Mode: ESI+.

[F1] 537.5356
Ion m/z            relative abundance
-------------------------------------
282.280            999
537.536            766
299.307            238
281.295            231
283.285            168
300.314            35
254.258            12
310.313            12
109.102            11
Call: Candidate ion formulas, none certain: C34H69N2O2+ 0.22. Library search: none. It comes off at 12.4 min.

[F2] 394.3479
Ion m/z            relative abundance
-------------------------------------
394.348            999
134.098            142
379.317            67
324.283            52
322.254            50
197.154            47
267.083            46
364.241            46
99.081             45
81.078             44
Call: Tentative composition C28H44N+. This scan alone may not settle the call. It comes off at 12.9 min.

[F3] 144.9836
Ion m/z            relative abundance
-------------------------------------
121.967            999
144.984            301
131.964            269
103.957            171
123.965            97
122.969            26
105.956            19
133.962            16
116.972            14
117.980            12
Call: Probably not a sample metabolite as such: chromium adduct ion, CrC2H7NO3+. This scan alone may not settle the call. It comes off at 12.6 min.

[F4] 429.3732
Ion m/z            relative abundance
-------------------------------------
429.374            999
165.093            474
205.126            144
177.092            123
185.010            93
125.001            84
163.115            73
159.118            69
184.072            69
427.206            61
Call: No formula scored well. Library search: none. It comes off at 12.9 min.

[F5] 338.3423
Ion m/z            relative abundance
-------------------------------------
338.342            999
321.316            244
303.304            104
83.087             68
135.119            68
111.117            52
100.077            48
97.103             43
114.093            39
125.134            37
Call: No formula scored well. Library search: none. It comes off at 12.7 min.

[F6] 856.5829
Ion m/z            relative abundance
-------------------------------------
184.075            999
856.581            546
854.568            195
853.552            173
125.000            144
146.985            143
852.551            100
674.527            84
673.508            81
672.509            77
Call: No formula scored well. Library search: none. It comes off at 12.1 min.

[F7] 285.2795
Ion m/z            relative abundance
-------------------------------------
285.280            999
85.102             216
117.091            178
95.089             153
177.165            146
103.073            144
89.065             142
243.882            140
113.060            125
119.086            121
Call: Main product ions: 117.091 C6H13O2+, 85.102 C6H13+. Ion formula C18H37O2+; adduct and structure open. It comes off at 11.6 min.

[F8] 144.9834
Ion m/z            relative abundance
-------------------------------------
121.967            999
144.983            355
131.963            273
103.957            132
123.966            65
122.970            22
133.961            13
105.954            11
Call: Tentative composition C5H2N2NaS+. The call may need more than this one scan. Much of the strong signal is not assigned to this ion. It comes off at 12.0 min.

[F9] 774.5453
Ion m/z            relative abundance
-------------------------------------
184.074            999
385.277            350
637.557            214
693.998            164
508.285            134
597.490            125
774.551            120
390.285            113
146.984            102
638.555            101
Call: Tentative composition C45H77NO7P+. Likely class: Glycerophospholipids. It comes off at 11.4 min.

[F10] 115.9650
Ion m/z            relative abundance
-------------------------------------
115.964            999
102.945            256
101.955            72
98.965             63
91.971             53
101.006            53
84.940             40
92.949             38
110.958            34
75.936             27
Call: Likely inorganic or metal-containing ion. This scan alone may not settle the call. It comes off at 12.5 min.

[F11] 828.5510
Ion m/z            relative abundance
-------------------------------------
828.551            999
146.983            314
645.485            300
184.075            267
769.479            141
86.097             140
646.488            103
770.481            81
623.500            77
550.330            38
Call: No formula scored well. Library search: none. It comes off at 11.6 min.

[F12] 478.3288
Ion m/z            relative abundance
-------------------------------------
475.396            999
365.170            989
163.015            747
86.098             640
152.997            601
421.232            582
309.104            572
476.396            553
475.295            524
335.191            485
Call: Tentative composition C24H49NO6P+. This scan alone may not settle the call. It comes off at 12.7 min.

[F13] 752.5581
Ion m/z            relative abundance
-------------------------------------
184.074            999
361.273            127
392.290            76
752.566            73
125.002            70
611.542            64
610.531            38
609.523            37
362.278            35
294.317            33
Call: Tentative composition C43H79NO7P+. Likely class: Glycerophospholipids. This scan alone may not settle the call. It comes off at 11.8 min.

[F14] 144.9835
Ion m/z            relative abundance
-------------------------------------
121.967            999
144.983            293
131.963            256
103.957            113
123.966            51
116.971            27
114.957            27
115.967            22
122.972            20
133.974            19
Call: Likely inorganic or metal-containing ion. It comes off at 13.1 min.

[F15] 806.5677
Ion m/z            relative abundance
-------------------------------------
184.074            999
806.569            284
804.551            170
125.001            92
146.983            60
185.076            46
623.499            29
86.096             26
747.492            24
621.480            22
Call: C46H81NO8P+; most likely C46H80NO8P as [M+H]+. No structure assigned. Likely class: Glycerophospholipids. This scan alone may not settle the call. It comes off at 11.3 min.

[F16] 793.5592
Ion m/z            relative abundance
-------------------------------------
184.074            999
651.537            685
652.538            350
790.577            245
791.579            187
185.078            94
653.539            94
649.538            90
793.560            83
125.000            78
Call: Tentative composition C45H79NO8P+. What was isolated is the M+1 isotope of that ion. It comes off at 12.5 min.

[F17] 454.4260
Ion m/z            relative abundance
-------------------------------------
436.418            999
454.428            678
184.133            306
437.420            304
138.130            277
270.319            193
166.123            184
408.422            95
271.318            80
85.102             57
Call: Mass differences fit H2O to 436.418. Ion formula C28H56NO3+; adduct and structure open. This scan alone may not settle the call. It comes off at 11.9 min.

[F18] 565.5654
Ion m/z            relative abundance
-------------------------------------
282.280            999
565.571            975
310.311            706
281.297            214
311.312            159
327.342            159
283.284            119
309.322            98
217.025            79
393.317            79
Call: Ion formula C36H73N2O2+; adduct and structure open. This scan alone may not settle the call. It comes off at 12.2 min.

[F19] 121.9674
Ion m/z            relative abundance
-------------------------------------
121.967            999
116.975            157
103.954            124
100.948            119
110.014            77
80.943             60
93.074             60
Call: Likely inorganic or metal-containing ion. It comes off at 12.4 min.

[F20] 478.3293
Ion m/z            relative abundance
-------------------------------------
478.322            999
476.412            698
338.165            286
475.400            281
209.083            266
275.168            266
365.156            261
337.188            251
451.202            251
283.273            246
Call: Tentative composition C24H49NO6P+. This scan alone may not settle the call. It comes off at 12.2 min.

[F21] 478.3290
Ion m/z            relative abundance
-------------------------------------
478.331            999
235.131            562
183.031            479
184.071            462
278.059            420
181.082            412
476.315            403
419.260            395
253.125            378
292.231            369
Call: Mass differences fit C3H9N to 419.260. Tentative composition C24H49NO6P+. This scan alone may not settle the call. It comes off at 11.8 min.

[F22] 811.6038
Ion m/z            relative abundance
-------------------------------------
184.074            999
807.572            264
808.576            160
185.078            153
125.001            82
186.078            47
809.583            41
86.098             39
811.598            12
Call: Lipid PC 38:4 (C46H84NO8P, [M+H]+); chains and positions are not fixed. What was isolated is the M+1 isotope of that ion. It comes off at 11.7 min.

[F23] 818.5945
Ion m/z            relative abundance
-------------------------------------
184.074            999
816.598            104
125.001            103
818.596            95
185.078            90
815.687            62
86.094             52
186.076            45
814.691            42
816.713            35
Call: C44H85NO10P+; most likely C44H84NO10P as [M+H]+. No structure assigned. Likely class: Glycerophospholipids. This scan alone may not settle the call. It comes off at 11.5 min.

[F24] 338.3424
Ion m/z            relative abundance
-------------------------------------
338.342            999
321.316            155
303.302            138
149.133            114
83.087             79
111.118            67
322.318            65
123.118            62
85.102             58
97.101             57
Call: No formula scored well. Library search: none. It comes off at 12.1 min.

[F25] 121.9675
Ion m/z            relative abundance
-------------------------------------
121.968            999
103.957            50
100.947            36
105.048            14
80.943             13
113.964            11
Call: Likely inorganic or metal-containing ion. It comes off at 11.7 min.

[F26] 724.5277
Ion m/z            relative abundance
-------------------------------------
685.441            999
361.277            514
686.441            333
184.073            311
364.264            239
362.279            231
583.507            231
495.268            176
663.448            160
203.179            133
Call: Fragments: 364.264 C18H39NO4P+, 361.277 C23H37O3+. Tentative composition C41H75NO7P+. It comes off at 11.8 min.

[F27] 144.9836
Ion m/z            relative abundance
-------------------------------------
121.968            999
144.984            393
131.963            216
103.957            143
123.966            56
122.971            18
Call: Probably not a sample metabolite as such: chromium adduct ion, CrC2H7NO3+. This scan alone may not settle the call. It comes off at 11.4 min.

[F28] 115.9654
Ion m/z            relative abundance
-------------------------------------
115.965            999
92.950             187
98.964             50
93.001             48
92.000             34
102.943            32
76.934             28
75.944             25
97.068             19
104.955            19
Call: Likely inorganic or metal-containing ion. It comes off at 13.2 min.

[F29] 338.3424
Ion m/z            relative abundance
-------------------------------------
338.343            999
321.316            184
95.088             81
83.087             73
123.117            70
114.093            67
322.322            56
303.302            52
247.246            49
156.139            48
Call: Tentative composition C22H44NO+. It comes off at 11.6 min.

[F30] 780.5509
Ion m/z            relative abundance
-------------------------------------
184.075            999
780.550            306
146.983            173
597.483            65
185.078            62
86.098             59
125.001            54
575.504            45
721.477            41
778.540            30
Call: Assigned ions: 575.504 C35H68NaO4+, 146.983 C2H5NaO4P+, 86.098 C5H12N+. Tentative composition C42H80NNaO8P+. Likely class: Glycerophospholipids. It comes off at 12.6 min.

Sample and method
Organism: Mus musculus
MS platform: maXis 4G
Run details: dose: 10x dilution; setting: germ-free; material: peripheral blood plasma; extract: methanol
Dataset: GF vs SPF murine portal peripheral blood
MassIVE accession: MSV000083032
